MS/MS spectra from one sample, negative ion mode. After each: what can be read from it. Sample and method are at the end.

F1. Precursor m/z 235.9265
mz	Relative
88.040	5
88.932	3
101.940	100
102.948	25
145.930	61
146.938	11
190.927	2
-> Likely inorganic or metal-containing ion. (p = 0.80). tR 2.4 min. CE 35.

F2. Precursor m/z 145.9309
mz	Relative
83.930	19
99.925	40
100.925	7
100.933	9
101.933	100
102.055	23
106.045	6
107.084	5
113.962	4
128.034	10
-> Likely inorganic or metal-containing ion. (p = 0.80). tR 2.4 min. CE 35.

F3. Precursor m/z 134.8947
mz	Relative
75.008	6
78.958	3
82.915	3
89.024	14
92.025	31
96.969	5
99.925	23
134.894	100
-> Formula: undetermined. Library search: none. tR 2.4 min. CE 35.

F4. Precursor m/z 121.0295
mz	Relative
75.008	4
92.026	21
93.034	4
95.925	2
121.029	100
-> Mass differences fit CO to 93.034. Tentatively 4-hydroxybenzaldehyde, O=Cc1ccc(O)cc1 or a related isomer (C7H6O2, [M-H]-). Likely class: Organooxygen compounds. (p = 0.64). tR 2.4 min. CE 35.
Chance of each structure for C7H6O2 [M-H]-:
  4-hydroxybenzaldehyde, O=Cc1ccc(O)cc1, p=0.50
  3-Hydroxybenzaldehyde, O=Cc1cccc(O)c1, p=0.18
  3-(hydroxymethylidene)cyclopenta-1,4-diene-1-carbaldehyde, O=CC1=CC(=CO)C=C1, p=0.04
  not listed, p=0.28

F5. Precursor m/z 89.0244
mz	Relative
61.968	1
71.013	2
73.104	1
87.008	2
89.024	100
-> Mass differences fit H2O to 71.013. Ion formula C3H5O3-; adduct and structure open. tR 2.4 min. CE 35.

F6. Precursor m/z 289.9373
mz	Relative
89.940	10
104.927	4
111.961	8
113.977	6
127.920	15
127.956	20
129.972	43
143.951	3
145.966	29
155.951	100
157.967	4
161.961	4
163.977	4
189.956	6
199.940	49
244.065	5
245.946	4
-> Likely inorganic or metal-containing ion. (p = 0.80). tR 2.4 min. CE 35.

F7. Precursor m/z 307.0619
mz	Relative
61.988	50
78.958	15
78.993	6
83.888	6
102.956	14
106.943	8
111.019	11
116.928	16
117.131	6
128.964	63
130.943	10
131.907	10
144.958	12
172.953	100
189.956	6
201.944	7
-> Likely inorganic or metal-containing ion. (p = 0.80). tR 2.4 min. CE 35.

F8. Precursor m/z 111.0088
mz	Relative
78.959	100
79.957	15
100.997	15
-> Ion formula C5H3O3-; adduct and structure open. A better scan would help confirm this. The spectrum may be mixed. tR 2.4 min. CE 35.

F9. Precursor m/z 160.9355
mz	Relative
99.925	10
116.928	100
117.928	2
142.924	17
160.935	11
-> Likely inorganic or metal-containing ion. (p = 0.80). tR 2.4 min. CE 35.

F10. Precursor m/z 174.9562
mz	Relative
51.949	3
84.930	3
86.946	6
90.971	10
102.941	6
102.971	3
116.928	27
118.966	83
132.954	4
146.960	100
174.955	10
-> Probably not a sample metabolite as such: calcium adduct ion, CaC3H3O6-. (p = 0.89). tR 2.4 min. CE 35.

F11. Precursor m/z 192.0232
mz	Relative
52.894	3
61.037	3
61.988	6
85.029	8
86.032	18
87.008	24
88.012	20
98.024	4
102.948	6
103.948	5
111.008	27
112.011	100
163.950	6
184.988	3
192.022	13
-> Tentative composition C6H7O7-. The selected precursor is its M+1 isotope peak. tR 2.4 min. CE 35.

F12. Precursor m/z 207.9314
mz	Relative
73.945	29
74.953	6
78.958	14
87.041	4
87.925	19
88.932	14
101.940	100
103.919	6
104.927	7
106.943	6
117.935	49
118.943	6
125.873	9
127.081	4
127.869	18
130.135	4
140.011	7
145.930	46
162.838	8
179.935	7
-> Likely inorganic or metal-containing ion. (p = 0.80). tR 2.4 min. CE 35.

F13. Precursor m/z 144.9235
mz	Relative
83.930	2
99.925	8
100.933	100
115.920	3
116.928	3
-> Likely inorganic or metal-containing ion. (p = 0.80). tR 2.4 min. CE 35.

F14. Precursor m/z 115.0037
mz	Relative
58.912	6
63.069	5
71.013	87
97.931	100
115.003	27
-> Mass differences fit CO2 to 71.013. Ion formula C4H3O4-; adduct and structure open. Possibly formed in the source. tR 2.4 min. CE 35.

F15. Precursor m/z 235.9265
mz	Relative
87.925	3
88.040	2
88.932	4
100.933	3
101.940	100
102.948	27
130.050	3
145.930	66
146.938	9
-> Likely inorganic or metal-containing ion. (p = 0.80). tR 2.4 min. CE 35.

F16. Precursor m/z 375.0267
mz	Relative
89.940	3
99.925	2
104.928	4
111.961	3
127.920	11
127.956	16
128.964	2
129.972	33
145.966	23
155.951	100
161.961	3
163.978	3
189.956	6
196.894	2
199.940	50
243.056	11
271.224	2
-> Likely inorganic or metal-containing ion. (p = 0.80). tR 2.4 min. CE 35.

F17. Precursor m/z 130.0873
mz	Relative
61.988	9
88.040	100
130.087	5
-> Mass differences fit C3H6 to 88.040. Likely formula C6H13NO2 ([M-H]-, ion C6H12NO2-). A better scan would help confirm this. (p = 0.83) The spectrum may be mixed. tR 2.5 min. CE 35.

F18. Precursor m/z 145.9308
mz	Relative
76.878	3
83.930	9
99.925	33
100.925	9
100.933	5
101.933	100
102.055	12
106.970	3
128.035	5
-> Likely inorganic or metal-containing ion. (p = 0.80). tR 2.5 min. CE 35.

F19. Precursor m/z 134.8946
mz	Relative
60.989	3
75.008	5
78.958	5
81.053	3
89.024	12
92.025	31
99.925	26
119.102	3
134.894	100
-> Formula: undetermined. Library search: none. tR 2.5 min. CE 35.

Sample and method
Organism: Homo sapiens
MS platform: Thermo Fusion Tribrid Orbitrap
Sample: material: colon biopsy; treatment: after FMT-AID; clinical group: ulcerative colitis; chromatography: Reversed phase; ACQUITY UPLC CSH C18 (100 x 1 mm, 1.7 um); factor: Post-FMT; sample source: Biopsy
Data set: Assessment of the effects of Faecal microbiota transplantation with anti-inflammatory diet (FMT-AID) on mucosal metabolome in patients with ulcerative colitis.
